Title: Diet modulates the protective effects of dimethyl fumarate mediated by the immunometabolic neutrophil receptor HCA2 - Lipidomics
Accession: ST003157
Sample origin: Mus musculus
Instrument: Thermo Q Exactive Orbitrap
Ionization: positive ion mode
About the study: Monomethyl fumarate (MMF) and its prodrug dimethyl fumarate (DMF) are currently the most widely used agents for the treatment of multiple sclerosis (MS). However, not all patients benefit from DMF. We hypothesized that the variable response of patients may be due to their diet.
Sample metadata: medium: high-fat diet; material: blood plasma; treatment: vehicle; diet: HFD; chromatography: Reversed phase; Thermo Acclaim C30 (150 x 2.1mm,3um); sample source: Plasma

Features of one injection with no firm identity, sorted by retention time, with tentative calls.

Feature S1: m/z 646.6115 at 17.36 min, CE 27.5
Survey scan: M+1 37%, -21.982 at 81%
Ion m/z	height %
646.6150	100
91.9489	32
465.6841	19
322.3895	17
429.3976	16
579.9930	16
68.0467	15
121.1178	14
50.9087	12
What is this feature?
Ion formula probably C42H80NO3+. This scan alone may not settle the call.

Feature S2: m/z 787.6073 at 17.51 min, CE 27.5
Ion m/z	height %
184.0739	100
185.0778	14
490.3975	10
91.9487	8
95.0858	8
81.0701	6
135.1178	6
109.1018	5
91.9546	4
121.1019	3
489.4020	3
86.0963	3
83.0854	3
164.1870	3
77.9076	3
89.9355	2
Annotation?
Ion formula probably C44H85NO8P+. What was isolated is the M+1 isotope of that ion. (p = 0.84) The spectrum may be mixed.

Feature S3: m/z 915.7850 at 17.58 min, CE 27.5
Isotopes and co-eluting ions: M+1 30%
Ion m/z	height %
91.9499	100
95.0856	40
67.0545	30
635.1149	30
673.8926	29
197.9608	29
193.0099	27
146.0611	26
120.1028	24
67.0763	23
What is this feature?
Low-mass fragments fit 120.1028 C5H14NO2+, 95.0856 C7H11+, 67.0545 C5H7+. No formula scored well. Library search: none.

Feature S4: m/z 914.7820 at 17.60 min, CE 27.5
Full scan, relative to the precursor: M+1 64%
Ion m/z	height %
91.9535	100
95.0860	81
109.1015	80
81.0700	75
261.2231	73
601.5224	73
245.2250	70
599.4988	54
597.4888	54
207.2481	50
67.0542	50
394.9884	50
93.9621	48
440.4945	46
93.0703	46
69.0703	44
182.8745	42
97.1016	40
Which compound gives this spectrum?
Ion formula probably C57H104NO7+. Another ion of the same compound would help confirm this. (p = 0.73).
Peak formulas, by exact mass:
- 601.5224 C39H69O4+
- 597.4888 C39H65O4+
- 261.2231 C18H29O+
- 109.1015 C8H13+
- 97.1016 C7H13+
- 95.0860 C7H11+
- 93.0703 C7H9+
- 81.0700 C6H9+
- 69.0703 C5H9+
- 67.0542 C5H7+

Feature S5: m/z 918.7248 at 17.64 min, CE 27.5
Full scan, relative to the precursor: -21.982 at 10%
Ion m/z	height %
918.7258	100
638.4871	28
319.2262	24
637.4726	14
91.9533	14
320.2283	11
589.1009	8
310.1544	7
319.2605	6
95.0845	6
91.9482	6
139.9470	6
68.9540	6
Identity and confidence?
Ion formula probably C57H98NaO7+.

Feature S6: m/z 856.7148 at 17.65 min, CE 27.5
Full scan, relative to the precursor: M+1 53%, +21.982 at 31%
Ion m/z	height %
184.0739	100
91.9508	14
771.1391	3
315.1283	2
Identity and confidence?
Ion C50H99NO7P+, likely [M+H]+ of C50H98NO7P; structure open. Class: Glycerophospholipids. (p = 0.81).
Peak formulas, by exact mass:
- 184.0739 C5H15NO4P+

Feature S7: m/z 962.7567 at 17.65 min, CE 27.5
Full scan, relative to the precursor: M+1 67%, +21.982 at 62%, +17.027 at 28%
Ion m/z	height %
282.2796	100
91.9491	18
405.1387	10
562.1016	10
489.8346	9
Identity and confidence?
Ion formula probably C57H105NO8P+. (p = 0.60).
Possible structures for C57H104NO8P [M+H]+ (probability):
- 0.12 CCC=CCC=CCC=CCC=CCCCCC(=O)OC(COC=CCCCCCCCCCCCCCCCC)COP(=O)(O)OCCNC(=O)CCCCCCCCCCCCCCC
- 0.04 CCC=CCC=CCC=CCC=CCCCCCCC(=O)OC(COC=CCCCCCCCCCCCCCC)COP(=O)(O)OCCNC(=O)CCCCCCCCCCCCCCC
- 0.04 CCC=CCC=CCC=CCCCCCCCC(=O)OC(COC=CCCCCCCCCCCC=CCCCC)COP(=O)(O)OCCNC(=O)CCCCCCCCCCCCCCC
- 0.04 CCCCCC=CCC=CCC=CCC=CCC=CCCCCCCCCCCCCCCCCC(=O)OCC(O)COP(=O)(O)OCCNC(=O)CCCCCCCCCCCCCCC
- 0.03 CCCCCC=CCC=CCC=CCC=CCCCCCC(=O)OC(COC=CCCCCCCCCCCCC)COP(=O)(O)OCCNC(=O)CCCCCCCCCCCCCCC
- 0.73 none of these
Peak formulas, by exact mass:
- 282.2796 C18H36NO+

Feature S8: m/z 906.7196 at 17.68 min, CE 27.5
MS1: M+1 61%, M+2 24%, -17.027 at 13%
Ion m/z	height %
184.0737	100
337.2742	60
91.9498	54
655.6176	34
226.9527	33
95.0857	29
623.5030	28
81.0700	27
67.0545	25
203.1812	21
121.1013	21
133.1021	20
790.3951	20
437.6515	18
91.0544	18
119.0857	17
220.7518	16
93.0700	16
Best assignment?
Probably PC O-46:6, C54H98NO7P, as [M+H]+. What was isolated is the M+2 isotope of that ion. (p = 0.76)

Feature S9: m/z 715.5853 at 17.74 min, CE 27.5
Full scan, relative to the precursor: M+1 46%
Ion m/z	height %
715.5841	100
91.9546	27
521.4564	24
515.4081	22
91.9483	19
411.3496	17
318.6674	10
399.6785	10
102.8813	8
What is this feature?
Ion formula probably C43H80NaO6+. This scan alone may not settle the call.

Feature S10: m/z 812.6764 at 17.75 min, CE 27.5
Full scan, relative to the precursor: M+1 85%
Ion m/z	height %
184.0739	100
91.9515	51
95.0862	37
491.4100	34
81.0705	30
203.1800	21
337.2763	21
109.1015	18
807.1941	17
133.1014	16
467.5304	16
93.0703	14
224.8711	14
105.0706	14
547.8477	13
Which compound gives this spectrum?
Low-mass fragments fit 133.1014 C10H13+, 109.1015 C8H13+, 105.0706 C8H9+, 95.0862 C7H11+, 93.0703 C7H9+, 81.0705 C6H9+. No formula scored well. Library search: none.

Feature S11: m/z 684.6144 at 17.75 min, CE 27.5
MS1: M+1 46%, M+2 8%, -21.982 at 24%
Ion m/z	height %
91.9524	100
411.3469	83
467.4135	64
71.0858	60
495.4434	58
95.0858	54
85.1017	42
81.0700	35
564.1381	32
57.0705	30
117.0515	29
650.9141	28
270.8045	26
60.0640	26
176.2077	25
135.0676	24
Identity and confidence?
The ion is C41H82NO6+. (p = 1.00).
Peak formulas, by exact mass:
- 495.4434 C31H59O4+
- 467.4135 C29H55O4+
- 411.3469 C25H47O4+
- 95.0858 C7H11+
- 85.1017 C6H13+
- 81.0700 C6H9+
- 71.0858 C5H11+
- 57.0705 C4H9+

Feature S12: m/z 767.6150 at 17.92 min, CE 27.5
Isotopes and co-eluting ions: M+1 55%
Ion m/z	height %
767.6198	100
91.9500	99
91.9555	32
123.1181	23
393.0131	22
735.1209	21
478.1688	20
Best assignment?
The ion is C47H84NaO6+. This scan alone may not settle the call. Some main peaks are unassigned, so the spectrum may be mixed.

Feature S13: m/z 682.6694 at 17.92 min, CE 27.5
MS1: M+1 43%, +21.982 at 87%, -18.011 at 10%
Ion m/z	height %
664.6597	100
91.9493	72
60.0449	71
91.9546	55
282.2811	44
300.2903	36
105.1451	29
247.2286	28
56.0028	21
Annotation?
Tentatively the lipid Cer 43:0;O3 (C43H87NO4, [M+H]+). (p = 0.65).
Peak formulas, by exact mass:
- 664.6597 C43H86NO3+ loss of H2O
- 300.2903 C18H38NO2+
- 282.2811 C18H36NO+
- 247.2286 C14H31O3+
- 60.0449 C2H6NO+

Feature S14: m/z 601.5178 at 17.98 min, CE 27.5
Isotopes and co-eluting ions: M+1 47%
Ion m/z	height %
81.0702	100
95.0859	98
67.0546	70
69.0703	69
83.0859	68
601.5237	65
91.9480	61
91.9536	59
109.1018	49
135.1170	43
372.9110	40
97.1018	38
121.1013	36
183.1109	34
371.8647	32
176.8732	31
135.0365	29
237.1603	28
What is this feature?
Ion formula probably C39H69O4+.
Peak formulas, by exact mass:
- 601.5237 C39H69O4+ precursor
- 135.1170 C10H15+
- 121.1013 C9H13+
- 109.1018 C8H13+
- 97.1018 C7H13+
- 95.0859 C7H11+
- 83.0859 C6H11+
- 81.0702 C6H9+
- 69.0703 C5H9+
- 67.0546 C5H7+

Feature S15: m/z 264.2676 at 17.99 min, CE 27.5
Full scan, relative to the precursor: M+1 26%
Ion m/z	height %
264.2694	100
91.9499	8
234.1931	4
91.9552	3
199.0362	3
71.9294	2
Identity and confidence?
Ion formula probably C18H34N+. May be an in-source fragment.

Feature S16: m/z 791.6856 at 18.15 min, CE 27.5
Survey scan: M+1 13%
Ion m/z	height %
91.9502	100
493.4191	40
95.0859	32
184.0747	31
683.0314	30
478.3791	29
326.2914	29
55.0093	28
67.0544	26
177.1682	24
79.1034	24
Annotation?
Low-mass fragments fit 95.0859 C7H11+, 67.0544 C5H7+. No formula scored well. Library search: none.

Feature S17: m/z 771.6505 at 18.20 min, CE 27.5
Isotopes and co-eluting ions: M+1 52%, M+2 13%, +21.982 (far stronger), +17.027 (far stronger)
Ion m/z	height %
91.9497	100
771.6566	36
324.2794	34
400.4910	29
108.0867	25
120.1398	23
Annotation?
Ion formula probably C49H87O6+. Another ion of the same compound would help confirm this. Some main peaks are unassigned, so the spectrum may be mixed.

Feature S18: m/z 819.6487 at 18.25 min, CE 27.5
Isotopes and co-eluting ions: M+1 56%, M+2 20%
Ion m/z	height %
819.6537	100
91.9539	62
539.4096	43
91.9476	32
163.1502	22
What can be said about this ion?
The ion is C51H88NaO6+. Another ion of the same compound would help confirm this.

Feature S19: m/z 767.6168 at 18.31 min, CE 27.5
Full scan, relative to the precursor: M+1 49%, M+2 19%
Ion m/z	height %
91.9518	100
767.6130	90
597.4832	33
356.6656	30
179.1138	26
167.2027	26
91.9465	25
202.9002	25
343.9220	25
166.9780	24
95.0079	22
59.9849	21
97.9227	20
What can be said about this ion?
The ion is C47H84NaO6+. This scan alone may not settle the call. Some main peaks are unassigned, so the spectrum may be mixed.

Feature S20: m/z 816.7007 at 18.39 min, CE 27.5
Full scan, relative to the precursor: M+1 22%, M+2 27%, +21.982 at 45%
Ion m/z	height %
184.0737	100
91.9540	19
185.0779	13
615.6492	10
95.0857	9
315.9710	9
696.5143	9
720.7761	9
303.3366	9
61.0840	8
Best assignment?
Probably SM 42:1;O2, C47H95N2O6P, as [M+H]+. What was isolated is the M+1 isotope of that ion. (p = 0.82)

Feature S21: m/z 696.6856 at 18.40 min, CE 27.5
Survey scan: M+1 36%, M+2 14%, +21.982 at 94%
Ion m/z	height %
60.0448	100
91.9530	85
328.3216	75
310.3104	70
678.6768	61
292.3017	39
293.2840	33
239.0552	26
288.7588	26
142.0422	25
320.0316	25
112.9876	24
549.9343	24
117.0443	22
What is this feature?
Tentatively the lipid Cer 44:0;O3 (C44H89NO4, [M+H]+). (p = 0.51).
Peak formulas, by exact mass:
- 678.6768 C44H88NO3+ loss of H2O
- 328.3216 C20H42NO2+
- 310.3104 C20H40NO+
- 293.2840 C20H37O+
- 292.3017 C20H38N+
- 60.0448 C2H6NO+

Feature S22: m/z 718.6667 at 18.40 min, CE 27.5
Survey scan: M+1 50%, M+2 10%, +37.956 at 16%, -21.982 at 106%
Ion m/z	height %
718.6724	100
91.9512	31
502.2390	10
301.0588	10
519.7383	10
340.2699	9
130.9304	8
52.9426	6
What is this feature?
The ion is C44H89NNaO4+. Another ion of the same compound would help confirm this.

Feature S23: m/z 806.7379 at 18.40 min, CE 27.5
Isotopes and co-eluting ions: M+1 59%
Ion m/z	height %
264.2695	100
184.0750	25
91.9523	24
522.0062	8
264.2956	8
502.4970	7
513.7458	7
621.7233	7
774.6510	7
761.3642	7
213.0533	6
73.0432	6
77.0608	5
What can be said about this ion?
Ion formula probably C54H96NO3+. (p = 0.50).
Peak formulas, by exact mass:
- 502.4970 C34H64NO+
- 264.2695 C18H34N+
- 184.0750 C12H10NO+
- 77.0608 C3H9O2+

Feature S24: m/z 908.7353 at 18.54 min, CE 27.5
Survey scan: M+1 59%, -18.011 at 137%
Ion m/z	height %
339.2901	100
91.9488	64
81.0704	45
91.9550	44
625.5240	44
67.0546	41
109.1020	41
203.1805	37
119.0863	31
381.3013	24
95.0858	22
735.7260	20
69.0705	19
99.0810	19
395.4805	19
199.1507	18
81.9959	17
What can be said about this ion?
Low-mass fragments fit 119.0863 C9H11+, 109.1020 C8H13+, 95.0858 C7H11+, 81.0704 C6H9+, 69.0705 C5H9+, 67.0546 C5H7+. No formula scored well. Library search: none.

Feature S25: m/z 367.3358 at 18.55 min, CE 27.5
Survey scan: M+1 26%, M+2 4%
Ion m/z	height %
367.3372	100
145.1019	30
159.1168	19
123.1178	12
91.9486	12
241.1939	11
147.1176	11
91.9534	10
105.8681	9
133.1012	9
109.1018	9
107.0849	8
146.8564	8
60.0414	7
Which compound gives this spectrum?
Ion formula probably C27H43+. Class: Steroids and steroid derivatives. This scan alone may not settle the call. (p = 0.69).
Peak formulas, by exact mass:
- 367.3372 C27H43+ precursor
- 241.1939 C18H25+
- 159.1168 C12H15+
- 147.1176 C11H15+
- 145.1019 C11H13+
- 133.1012 C10H13+
- 123.1178 C9H15+
- 109.1018 C8H13+
- 107.0849 C8H11+
